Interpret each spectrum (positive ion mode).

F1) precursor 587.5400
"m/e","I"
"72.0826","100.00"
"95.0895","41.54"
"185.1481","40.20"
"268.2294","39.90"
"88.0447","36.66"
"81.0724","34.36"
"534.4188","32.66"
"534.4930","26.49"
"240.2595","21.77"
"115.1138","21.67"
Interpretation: The ion is C36H72N2NaO2+. Another ion of the same compound would help confirm this. Retention time: 3.4 min.

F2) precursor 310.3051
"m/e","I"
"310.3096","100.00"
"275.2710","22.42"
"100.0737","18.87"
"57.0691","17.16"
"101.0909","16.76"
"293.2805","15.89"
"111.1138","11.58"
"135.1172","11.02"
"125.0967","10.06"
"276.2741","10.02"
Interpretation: Neutral losses: NH3 to 293.2805. Fragments with one fitting formula: 57.0691 C4H9+. Formula: undetermined. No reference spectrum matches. Retention time: 3.4 min.

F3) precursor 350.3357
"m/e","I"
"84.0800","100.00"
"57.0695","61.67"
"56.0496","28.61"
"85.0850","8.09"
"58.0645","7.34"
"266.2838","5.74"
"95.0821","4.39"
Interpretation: Fragments with one fitting formula: 84.0800 C5H10N+, 58.0645 C3H8N+, 57.0695 C4H9+, 56.0496 C3H6N+. Formula: undetermined. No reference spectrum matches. Retention time: 3.4 min.

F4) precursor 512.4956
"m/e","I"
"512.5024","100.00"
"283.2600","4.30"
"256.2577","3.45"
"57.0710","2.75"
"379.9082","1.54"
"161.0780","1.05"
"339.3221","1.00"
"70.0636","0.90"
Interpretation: Fragments with one fitting formula: 70.0636 C4H8N+, 57.0710 C4H9+. Formula: undetermined. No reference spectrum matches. Retention time: 3.4 min.

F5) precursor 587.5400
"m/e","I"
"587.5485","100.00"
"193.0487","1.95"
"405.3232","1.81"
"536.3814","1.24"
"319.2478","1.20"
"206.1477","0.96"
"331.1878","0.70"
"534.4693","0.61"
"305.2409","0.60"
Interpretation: Ion formula probably C36H72N2NaO2+. Another ion of the same compound would help confirm this. Retention time: 3.4 min.

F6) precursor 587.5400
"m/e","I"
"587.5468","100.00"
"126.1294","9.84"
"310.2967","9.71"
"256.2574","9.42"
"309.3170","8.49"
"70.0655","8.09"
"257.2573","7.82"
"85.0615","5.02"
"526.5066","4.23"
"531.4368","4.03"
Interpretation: Ion formula probably C36H72N2NaO2+. Another ion of the same compound would help confirm this. Retention time: 3.4 min.

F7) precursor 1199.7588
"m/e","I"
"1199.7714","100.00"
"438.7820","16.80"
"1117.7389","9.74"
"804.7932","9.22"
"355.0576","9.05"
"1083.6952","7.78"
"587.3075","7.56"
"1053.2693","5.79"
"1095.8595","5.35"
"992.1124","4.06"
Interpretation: Ion formula probably C73H108NaO12+. This scan alone may not settle the call. Retention time: 3.4 min.

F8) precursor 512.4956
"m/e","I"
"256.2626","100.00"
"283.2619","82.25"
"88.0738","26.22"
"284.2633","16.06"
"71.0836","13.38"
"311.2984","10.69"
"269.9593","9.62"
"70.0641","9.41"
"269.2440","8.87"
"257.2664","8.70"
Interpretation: Tentatively 2-[dodecyl(2-hydroxyethyl)amino]ethyl hexadecanoate, CCCCCCCCCCCCCCCC(=O)OCCN(CCO)CCCCCCCCCCCC or a related isomer (C32H65NO3, [M+H]+). Retention time: 3.4 min.
Annotated peaks: 283.2619 = C18H35O2+; 269.2440 = C17H33O2+; 256.2626 = C16H34NO+; 88.0738 = C4H10NO+; 71.0836 = C5H11+; 70.0641 = C4H8N+

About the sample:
Species: Antarctic bacteria
Mass spectrometer: Agilent QTOF
Medium: SBD
Treatment: sodium nitroprusside (SNP)
Study: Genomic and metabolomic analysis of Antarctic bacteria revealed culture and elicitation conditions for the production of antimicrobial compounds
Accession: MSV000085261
